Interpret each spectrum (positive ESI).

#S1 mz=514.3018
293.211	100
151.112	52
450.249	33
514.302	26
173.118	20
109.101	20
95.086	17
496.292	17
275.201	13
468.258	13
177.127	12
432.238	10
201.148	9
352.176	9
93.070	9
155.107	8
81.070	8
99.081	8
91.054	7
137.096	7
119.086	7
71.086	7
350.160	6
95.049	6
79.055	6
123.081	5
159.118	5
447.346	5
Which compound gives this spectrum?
Neutral losses: H2O to 496.292, C2H6O to 468.258. Main product ions: 450.249 C24H36NO7+, 293.211 C18H29O3+, 173.118 C9H17O3+, 151.112 C10H15O+, 109.101 C8H13+, 95.086 C7H11+. Ion formula probably C26H44NO9+. Retention time: 670 s.

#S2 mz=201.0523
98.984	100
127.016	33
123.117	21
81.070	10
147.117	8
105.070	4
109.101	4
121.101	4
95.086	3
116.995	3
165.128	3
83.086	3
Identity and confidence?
C5H14O6P+; most likely C5H13O6P as [M+H]+. No structure assigned. This spectrum alone may not be enough to confirm it. Retention time: 601 s.
Possible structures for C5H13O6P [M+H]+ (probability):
2,3-dihydroxypropyl ethyl hydrogen phosphate, CCOP(=O)(O)OCC(O)CO 0.28
1,3-dihydroxypropan-2-yl ethyl hydrogen phosphate, CCOP(=O)(O)OC(CO)CO 0.14
other 0.58

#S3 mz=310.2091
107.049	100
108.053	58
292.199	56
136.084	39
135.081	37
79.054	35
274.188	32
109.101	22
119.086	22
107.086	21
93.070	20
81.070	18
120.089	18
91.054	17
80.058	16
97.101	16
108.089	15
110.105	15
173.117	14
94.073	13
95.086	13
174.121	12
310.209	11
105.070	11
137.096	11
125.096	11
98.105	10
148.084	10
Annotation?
Neutral losses: H2O to 292.199, 2 H2O to 274.188. The ion is C18H29O4+. The selected precursor is its M+1 isotope peak. Retention time: 682 s.

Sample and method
Organism or sample type: Solanum lycopersicum
Acquired on: Q Exactive
Preparation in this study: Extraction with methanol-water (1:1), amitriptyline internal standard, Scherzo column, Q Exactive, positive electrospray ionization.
This injection: material: Seedling; method: Scherzo column, positive ESI, Q Exactive; extract: methanol-water (1:1); time: 24h
Project: Tomato Endophyte Positive Mode
